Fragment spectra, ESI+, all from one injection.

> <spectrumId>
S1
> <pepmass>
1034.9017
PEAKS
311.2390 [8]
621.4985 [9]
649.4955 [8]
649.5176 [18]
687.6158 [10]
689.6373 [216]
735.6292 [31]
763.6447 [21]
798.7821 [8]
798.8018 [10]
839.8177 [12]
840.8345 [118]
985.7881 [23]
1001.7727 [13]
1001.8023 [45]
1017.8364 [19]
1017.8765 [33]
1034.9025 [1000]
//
Best ion formula, uncertain: C65H121NNaO6+. Another ion of the same compound would help confirm this. It comes off at 682 s.

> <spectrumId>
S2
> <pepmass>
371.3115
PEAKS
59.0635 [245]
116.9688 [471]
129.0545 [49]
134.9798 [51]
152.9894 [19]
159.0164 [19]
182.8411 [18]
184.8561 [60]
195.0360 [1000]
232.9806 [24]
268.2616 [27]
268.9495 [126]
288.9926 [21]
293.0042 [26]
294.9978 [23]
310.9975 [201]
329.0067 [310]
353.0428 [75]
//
Best ion formula, uncertain: C22H43O4+. This spectrum alone may not be enough to confirm it. Some main peaks are unassigned, so the spectrum may be mixed. It comes off at 743 s.

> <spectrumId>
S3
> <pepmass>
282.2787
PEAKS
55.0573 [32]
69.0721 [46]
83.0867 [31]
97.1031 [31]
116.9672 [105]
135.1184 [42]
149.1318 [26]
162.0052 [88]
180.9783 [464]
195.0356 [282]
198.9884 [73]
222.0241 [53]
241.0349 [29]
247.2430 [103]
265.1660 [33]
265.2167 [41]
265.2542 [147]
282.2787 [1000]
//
Losses from the precursor: NH3 to 265.2542, H2O + NH3 to 247.2430. It comes off at 781 s.

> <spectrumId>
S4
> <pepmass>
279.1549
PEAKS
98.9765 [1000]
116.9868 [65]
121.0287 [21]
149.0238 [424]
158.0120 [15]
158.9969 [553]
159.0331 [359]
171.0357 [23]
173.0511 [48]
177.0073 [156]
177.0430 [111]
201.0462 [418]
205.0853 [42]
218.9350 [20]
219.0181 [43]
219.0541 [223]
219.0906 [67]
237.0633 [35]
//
Probably not a sample metabolite as such: calcium adduct ion, CaC10H27N2O4+. It comes off at 931 s.

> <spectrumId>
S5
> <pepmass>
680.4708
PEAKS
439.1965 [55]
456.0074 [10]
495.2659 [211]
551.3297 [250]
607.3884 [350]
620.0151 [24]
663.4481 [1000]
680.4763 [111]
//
Formula candidates: C35H72NO7P2+ (84% of fragment height). Losses from the precursor: NH3 to 663.4481. It comes off at 1030 s.

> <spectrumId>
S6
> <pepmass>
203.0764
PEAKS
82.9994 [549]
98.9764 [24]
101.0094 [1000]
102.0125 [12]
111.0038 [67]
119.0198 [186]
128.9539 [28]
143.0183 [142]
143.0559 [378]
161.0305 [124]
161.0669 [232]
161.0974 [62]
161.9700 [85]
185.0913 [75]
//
Losses from the precursor: C2H2O to 161.0669, C3H6 to 161.0305, C2H4O2 to 143.0559. It comes off at 1138 s.

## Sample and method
Organism or sample type: Mus musculus
Method: positive ion mode
Genotype: db/m control
Material: Kidney
Health: control
Data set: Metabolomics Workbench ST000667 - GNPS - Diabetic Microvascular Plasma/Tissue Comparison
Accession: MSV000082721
